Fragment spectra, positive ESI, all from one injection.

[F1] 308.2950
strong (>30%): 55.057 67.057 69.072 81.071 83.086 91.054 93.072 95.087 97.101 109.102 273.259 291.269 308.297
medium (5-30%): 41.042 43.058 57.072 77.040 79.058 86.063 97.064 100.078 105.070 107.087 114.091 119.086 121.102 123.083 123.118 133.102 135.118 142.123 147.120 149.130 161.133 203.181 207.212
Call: Likely formula C20H37NO ([M+H]+, ion C20H38NO+). (p = 0.86). Observed at 7.4 min.

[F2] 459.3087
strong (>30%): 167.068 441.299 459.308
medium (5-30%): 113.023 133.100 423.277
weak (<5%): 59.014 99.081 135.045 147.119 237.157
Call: Tentatively C=C1CCC2C(C)(CC(O)C=C(C)C)C(O)CCC2(C)C1Cc1c(OC)oc(C)c(C)c1=O or a related isomer (C28H42O5, [M+H]+). (p = 0.51). Observed at 7.2 min.
Chance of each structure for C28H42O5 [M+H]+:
- 0.08 C=C1CCC2C(C)(CC(O)C=C(C)C)C(O)CCC2(C)C1Cc1c(OC)oc(C)c(C)c1=O
- 0.06 candelalide C, C=C1CCC2C3(C)CCC(C(C)(C)O)OC3CCC2(C)C1Cc1c(OC)oc(C)c(C)c1=O
- 0.86 none of these

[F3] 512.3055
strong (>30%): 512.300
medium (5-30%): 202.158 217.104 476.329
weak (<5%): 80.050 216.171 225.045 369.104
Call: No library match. Formula: undetermined. Neutral losses: HCl to 476.329. Low-mass fragments fit 80.050 C5H6N+. Observed at 7.3 min.

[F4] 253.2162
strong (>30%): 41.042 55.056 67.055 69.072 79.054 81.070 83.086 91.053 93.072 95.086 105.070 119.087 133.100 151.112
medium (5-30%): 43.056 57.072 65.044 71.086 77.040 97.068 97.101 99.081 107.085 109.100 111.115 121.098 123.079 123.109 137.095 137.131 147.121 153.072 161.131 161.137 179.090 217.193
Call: A weak lead: FA 16:1;O, C16H30O3, [M+H-H2O]+. (p = 0.63). Observed at 7.2 min.

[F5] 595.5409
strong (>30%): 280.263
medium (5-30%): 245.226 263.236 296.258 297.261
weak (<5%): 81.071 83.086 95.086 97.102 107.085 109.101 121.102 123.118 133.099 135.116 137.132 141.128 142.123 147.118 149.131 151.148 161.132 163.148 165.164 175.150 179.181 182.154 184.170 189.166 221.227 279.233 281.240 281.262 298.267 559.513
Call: Ion formula probably C36H71N2O4+. (p = 0.65). Observed at 7.1 min.

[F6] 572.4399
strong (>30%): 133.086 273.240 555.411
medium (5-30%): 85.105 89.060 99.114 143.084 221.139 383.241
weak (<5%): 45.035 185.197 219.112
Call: Tentatively CCCCCCCCCCOCCOCCOCCOCCOCCOCCOCCOCCOCCO or a related isomer (C28H58O10, [M+NH4]+). This scan alone may not settle the call. (p = 0.60). Observed at 7.2 min.
Chance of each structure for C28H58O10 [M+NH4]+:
- 0.60 CCCCCCCCCCOCCOCCOCCOCCOCCOCCOCCOCCOCCO
- 0.03 CC(C)CCCCCCCOCCOCCOCCOCCOCCOCCOCCOCCOCCO
- 0.37 none of these

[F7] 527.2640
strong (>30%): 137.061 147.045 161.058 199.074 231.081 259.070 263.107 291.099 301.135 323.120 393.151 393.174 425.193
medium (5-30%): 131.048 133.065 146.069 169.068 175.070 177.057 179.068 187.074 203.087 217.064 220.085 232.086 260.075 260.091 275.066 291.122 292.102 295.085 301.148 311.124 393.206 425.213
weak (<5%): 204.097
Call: The ion is C30H39O8+. This scan alone may not settle the call. Observed at 7.2 min.

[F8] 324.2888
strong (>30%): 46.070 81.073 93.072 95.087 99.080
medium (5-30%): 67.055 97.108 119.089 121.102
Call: The ion is C20H38NO2+. Observed at 7.3 min.

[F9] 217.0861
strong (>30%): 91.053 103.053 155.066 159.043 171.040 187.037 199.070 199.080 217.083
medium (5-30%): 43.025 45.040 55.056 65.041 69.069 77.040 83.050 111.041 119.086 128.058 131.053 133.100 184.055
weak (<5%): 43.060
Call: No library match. Formula: undetermined. Low-mass fragments fit 119.086 C9H11+, 69.069 C5H9+. Observed at 7.3 min.

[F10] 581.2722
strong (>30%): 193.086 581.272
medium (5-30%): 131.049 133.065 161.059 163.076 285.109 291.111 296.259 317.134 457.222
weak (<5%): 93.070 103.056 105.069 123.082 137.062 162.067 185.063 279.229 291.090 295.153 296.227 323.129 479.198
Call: Tentatively COc1cc(C(OC)C(COC(=O)CC(C)C)Oc2ccc(C=CCOC(=O)CC(C)C)cc2OC)ccc1O (C31H42O9, [M+Na]+). (p = 0.52). Observed at 7.2 min.
Chance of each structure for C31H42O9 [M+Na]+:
- 0.52 COc1cc(C(OC)C(COC(=O)CC(C)C)Oc2ccc(C=CCOC(=O)CC(C)C)cc2OC)ccc1O
- 0.48 none of these

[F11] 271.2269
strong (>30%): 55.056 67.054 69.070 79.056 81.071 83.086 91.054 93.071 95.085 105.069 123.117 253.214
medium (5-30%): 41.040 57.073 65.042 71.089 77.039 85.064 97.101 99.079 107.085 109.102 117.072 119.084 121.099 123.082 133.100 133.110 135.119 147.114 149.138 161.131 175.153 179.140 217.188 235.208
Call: The ion is C16H31O3+. (p = 1.00). Observed at 7.3 min.

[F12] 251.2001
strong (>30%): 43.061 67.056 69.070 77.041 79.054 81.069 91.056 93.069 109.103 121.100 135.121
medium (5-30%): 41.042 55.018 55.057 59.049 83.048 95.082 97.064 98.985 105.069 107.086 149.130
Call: Tentatively Sclareolide, CC1(C)CCCC2(C)C1CCC1(C)OC(=O)CC12 (C16H26O2, [M+H]+). (p = 0.57). Observed at 7.2 min.
Chance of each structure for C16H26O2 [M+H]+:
- 0.57 Sclareolide, CC1(C)CCCC2(C)C1CCC1(C)OC(=O)CC12
- 0.43 none of these

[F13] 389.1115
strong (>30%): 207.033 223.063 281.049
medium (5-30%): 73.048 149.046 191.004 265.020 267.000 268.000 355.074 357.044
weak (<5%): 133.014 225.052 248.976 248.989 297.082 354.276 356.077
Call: Likely siloxane background ion. (p = 0.95). Observed at 7.4 min.

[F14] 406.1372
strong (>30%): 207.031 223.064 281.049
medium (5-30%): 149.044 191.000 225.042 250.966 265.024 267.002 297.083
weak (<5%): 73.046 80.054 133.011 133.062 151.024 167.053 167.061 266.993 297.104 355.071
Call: Likely siloxane background ion. (p = 0.95). Observed at 7.4 min.

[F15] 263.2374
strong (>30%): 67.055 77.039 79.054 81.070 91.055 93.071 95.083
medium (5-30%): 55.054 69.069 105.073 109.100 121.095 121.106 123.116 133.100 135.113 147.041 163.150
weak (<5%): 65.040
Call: Likely formula C18H30O ([M+H]+, ion C18H31O+). (p = 0.78). Observed at 7.3 min.
Chance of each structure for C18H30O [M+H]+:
- 0.25 CC12CCC(O)CC1CCC1C3CCCC3CCC12
- 0.11 CC12CCC3C4CCCCC4CCC3C1CCC2O
- 0.08 2,15-dimethyltetracyclo[8.6.0.02,7.011,15]hexadecan-5-ol, CC12CCCC1C1CCC3CC(O)CCC3(C)C1C2
- 0.03 CC12CCCC1C1CCC3CC(O)CCC3C1CC2 (in silico)
- 0.03 CC12CCC1C1CCC3CC(O)CCC3(C)C1CC2 (in silico)
- 0.50 none of these

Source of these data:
Source given for the study: unidentified soil organisms
Instrument: TripleTOF 5600
Sample: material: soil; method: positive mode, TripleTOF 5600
Title: Nitrogen deposition soil samples
